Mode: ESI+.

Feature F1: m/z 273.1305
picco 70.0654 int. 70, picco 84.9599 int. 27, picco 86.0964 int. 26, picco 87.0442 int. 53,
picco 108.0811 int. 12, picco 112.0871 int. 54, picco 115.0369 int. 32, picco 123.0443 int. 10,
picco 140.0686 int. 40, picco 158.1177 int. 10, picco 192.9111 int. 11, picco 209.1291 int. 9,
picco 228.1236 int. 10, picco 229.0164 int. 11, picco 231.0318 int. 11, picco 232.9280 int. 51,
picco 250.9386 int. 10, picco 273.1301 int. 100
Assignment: By mass alone: 108.0811 C7H10N+, 87.0442 C4H7O2+, 86.0964 C5H12N+, 70.0654 C4H8N+. Commonly read as 86.0964 (leucine or isoleucine immonium), 70.0654 (proline immonium), though other structures fit. Eluted at 42 s.

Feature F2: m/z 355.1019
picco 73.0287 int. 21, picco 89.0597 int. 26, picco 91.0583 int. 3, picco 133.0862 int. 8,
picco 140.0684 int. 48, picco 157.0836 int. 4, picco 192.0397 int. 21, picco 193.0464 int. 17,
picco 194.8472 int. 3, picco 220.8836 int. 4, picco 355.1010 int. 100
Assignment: Tentative composition C14H20NaO9+. Eluted at 38 s.
Assigned peaks: m/z 73.0287 C3H5O2+ | m/z 89.0597 C4H9O2+ | m/z 133.0862 C6H13O3+ | m/z 157.0836 C6H14NaO3+ | m/z 192.0397 C8H9NaO4+• | m/z 193.0464 C8H10NaO4+ | m/z 355.1010 C14H20NaO9+ precursor

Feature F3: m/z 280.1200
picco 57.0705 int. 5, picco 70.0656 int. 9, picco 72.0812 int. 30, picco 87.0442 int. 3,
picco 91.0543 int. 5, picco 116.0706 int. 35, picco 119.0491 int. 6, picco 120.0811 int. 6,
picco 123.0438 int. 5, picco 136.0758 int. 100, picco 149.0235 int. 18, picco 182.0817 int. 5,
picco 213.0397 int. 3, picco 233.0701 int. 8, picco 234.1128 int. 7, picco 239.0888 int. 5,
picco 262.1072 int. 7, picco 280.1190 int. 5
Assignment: Ion C14H18NO5+, likely [M+H]+ of C14H17NO5; structure open. Eluted at 38 s.
Assigned peaks: m/z 57.0705 C4H9+ | m/z 70.0656 C4H8N+ | m/z 72.0812 C4H10N+ | m/z 91.0543 C7H7+ | m/z 116.0706 C5H10NO2+ | m/z 119.0491 C8H7O+ | m/z 120.0811 C8H10N+ | m/z 123.0438 C7H7O2+ | m/z 136.0758 C8H10NO+ | m/z 149.0235 C8H5O3+ | m/z 182.0817 C9H12NO3+ loss of C5H6O2 | m/z 234.1128 C13H16NO3+ loss of CH2O2 | m/z 262.1072 C14H16NO4+ loss of H2O | m/z 280.1190 C14H18NO5+ precursor

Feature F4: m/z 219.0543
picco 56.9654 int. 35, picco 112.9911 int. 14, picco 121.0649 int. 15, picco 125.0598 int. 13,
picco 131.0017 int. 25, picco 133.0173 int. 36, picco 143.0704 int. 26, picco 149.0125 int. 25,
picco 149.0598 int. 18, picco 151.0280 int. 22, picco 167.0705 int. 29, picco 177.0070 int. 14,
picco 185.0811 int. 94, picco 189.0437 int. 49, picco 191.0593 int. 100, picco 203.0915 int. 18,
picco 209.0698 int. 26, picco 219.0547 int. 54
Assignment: Probably not a sample metabolite as such: calcium adduct ion, CaC7H15O5+. A better scan would help confirm this. Eluted at 42 s.

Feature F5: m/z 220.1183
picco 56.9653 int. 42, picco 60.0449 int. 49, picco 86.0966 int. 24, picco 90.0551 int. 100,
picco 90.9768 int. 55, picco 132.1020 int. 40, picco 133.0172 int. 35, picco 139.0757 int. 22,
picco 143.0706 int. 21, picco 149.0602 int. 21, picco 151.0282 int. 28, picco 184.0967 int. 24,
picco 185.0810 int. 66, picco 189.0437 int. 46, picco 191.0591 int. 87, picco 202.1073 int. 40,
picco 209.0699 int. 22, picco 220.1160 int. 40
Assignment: [M+H]+ of C9H17NO5; probably pantothenic acid, CC(C)(CO)C(O)C(=O)NCCC(=O)O or a near isomer. Eluted at 39 s.
Assigned peaks: m/z 60.0449 C2H6NO+ | m/z 86.0966 C5H12N+ | m/z 90.0551 C3H8NO2+ | m/z 132.1020 C6H14NO2+ loss of C3H4O3 | m/z 139.0757 C8H11O2+ loss of CH7NO3 | m/z 143.0706 C7H11O3+ loss of C2H7NO2 | m/z 149.0602 C9H9O2+ loss of H9NO3 | m/z 184.0967 C9H14NO3+ loss of 2 H2O | m/z 185.0810 C9H13O4+ loss of H2O + NH3 | m/z 202.1073 C9H16NO4+ loss of H2O | m/z 220.1160 C9H18NO5+ precursor
Possible structures for C9H17NO5 [M+H]+ (probability): pantothenic acid, CC(C)(CO)C(O)C(=O)NCCC(=O)O 0.47 | CC(C)(CO)C(O)C(=O)OCCC(N)=O 0.05 | 3-[(2,4-dihydroxy-4-methylpentanoyl)amino]propanoic acid, CC(C)(O)CC(O)C(=O)NCCC(=O)O 0.04 | something else 0.44

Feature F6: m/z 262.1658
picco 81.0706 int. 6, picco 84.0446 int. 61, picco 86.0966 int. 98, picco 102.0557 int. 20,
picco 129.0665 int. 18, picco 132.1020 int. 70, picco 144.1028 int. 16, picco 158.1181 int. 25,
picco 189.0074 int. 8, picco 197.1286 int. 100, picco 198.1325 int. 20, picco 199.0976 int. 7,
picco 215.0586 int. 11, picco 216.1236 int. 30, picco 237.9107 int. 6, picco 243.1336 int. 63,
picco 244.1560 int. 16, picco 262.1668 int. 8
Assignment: Tentative composition C12H24NO5+. A better scan would help confirm this. Eluted at 39 s.
Assigned peaks: m/z 81.0706 C6H9+ | m/z 84.0446 C4H6NO+ | m/z 86.0966 C5H12N+ | m/z 102.0557 C4H8NO2+ | m/z 132.1020 C6H14NO2+ | m/z 144.1028 C7H14NO2+ | m/z 158.1181 C8H16NO2+ | m/z 199.0976 C10H15O4+ loss of C2H9NO | m/z 216.1236 C10H18NO4+ loss of C2H6O | m/z 244.1560 C12H22NO4+ loss of H2O | m/z 262.1668 C12H24NO5+ precursor

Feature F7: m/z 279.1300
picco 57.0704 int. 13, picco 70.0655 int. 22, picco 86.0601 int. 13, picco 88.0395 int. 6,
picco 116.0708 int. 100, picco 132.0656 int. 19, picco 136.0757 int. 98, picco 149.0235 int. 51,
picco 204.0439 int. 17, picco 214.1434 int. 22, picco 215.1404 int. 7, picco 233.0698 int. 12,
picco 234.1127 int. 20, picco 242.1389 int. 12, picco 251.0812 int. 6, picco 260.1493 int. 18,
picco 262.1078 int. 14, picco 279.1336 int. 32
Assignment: By mass alone: 132.0656 C5H10NO3+, 116.0708 C5H10NO2+, 88.0395 C3H6NO2+, 86.0601 C4H8NO+, 70.0655 C4H8N+, 57.0704 C4H9+. Commonly read as 70.0655 (proline immonium), though other structures fit. Eluted at 39 s.

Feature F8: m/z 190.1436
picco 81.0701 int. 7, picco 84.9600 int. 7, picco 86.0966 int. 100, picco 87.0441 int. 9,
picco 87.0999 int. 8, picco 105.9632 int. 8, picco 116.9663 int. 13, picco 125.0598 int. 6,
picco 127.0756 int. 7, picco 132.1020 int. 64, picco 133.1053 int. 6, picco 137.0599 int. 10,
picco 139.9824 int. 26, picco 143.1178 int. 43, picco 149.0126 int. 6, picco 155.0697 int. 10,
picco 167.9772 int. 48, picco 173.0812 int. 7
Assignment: Tentative composition C9H20NO3+. Eluted at 40 s.
Assigned peaks: m/z 81.0701 C6H9+ | m/z 86.0966 C5H12N+ | m/z 87.0441 C4H7O2+ | m/z 127.0756 C7H11O2+ loss of C2H9NO | m/z 132.1020 C6H14NO2+ loss of C3H6O

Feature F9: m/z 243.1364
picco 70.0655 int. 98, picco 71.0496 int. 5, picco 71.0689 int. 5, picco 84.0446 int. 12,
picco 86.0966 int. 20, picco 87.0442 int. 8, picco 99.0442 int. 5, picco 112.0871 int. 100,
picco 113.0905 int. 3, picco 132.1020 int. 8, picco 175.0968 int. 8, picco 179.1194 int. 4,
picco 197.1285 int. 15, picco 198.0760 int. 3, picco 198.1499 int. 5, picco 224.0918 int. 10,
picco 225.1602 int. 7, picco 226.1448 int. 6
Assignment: By mass alone: 87.0442 C4H7O2+, 86.0966 C5H12N+, 71.0496 C4H7O+, 70.0655 C4H8N+. Commonly read as 86.0966 (leucine or isoleucine immonium), 70.0655 (proline immonium), though other structures fit. Eluted at 40 s.

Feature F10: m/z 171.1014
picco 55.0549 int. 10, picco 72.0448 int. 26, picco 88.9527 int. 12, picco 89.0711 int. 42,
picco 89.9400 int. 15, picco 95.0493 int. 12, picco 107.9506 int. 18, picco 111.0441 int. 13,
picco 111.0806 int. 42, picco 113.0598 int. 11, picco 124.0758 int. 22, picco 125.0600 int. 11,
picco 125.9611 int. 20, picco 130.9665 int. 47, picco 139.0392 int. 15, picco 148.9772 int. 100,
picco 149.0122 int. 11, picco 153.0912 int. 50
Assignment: Ion C9H15O3+, likely [M+H]+ of C9H14O3; structure open. Some main peaks are unassigned, so the spectrum may be mixed. Eluted at 41 s.

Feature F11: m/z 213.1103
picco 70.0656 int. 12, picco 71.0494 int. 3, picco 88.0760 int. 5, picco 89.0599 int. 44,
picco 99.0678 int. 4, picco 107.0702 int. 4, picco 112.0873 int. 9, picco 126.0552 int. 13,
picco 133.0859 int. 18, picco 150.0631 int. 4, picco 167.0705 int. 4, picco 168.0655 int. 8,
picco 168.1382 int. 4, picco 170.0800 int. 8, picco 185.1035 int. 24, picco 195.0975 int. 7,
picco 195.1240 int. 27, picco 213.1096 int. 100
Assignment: By mass alone: 107.0702 C4H11O3+, 89.0599 C4H9O2+, 88.0760 C4H10NO+, 70.0656 C4H8N+. Commonly read as 89.0599 (polyethylene glycol unit), 70.0656 (proline immonium), though other structures fit. Eluted at 39 s.

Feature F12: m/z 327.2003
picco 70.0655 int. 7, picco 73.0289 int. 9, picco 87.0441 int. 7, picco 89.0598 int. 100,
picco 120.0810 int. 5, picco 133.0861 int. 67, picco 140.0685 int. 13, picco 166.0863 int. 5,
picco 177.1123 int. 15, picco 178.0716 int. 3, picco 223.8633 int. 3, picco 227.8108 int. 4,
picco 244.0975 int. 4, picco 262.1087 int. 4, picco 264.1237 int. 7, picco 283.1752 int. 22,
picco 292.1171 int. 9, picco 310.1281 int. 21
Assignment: [M+H]+ of C14H30O8, probably heptaethylene glycol, OCCOCCOCCOCCOCCOCCOCCO. Likely class: Organooxygen compounds. A better scan would help confirm this. Eluted at 41 s.
Assigned peaks: m/z 73.0289 C3H5O2+ | m/z 87.0441 C4H7O2+ | m/z 89.0598 C4H9O2+ (*CCOCCO) | m/z 133.0861 C6H13O3+ (*CCOCCOCCO) | m/z 177.1123 C8H17O4+ (*CCOCCOCCOCCO) | m/z 283.1752 C12H27O7+ loss of C2H4O
Possible structures for C14H30O8 [M+H]+ (probability): heptaethylene glycol, OCCOCCOCCOCCOCCOCCOCCO 0.76 | something else 0.24

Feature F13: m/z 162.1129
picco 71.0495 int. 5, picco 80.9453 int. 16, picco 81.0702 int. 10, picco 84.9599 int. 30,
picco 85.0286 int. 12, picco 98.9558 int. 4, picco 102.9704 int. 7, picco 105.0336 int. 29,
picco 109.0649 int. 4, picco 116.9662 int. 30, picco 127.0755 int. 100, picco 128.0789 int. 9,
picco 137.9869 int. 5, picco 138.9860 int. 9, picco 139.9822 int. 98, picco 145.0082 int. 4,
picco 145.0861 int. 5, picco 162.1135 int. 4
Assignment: Ion C7H16NO3+, likely [M+NH4]+ of C7H12O3; structure open. Some main peaks are unassigned, so the spectrum may be mixed. Eluted at 40 s.

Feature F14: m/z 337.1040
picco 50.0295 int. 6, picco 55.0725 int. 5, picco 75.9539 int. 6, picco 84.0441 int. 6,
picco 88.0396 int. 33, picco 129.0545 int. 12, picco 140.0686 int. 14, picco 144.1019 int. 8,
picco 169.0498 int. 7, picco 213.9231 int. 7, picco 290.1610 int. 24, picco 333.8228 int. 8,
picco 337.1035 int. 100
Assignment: Tentative composition C18H18NaO5+. A better scan would help confirm this. Eluted at 41 s.

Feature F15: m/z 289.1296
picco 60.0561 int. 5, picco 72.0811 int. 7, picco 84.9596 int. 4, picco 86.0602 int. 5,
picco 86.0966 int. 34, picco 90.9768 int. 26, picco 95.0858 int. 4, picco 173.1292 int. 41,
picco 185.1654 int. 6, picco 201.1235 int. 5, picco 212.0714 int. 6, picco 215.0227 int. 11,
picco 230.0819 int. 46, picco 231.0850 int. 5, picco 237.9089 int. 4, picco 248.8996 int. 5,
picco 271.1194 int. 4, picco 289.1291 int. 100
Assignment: Ion C14H17N4O3+, likely [M+H]+ of C14H16N4O3; structure open. Eluted at 39 s.
Assigned peaks: m/z 72.0811 C4H10N+ | m/z 86.0602 C4H8NO+ | m/z 86.0966 C5H12N+ | m/z 95.0858 C7H11+ | m/z 212.0714 C13H10NO2+ loss of CH7N3O | m/z 230.0819 C13H12NO3+ loss of CH5N3 | m/z 271.1194 C14H15N4O2+ loss of H2O | m/z 289.1291 C14H17N4O3+ precursor
Possible structures for C14H16N4O3 [M+H]+ (probability): Piromidic acid, CCn1cc(C(=O)O)c(=O)c2cnc(N3CCCC3)nc21 0.35 | CCn1cc(C(=O)N=C(N)N)c(=O)c2cc(OC)ccc21 0.03 | something else 0.62

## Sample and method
Sample origin: Homo sapiens
MS platform: Q Exactive
Run details: material: feces; time: day 5; extract: ethanol-water (9:1); method: C18 reverse phase, positive ESI, Q Exactive
MassIVE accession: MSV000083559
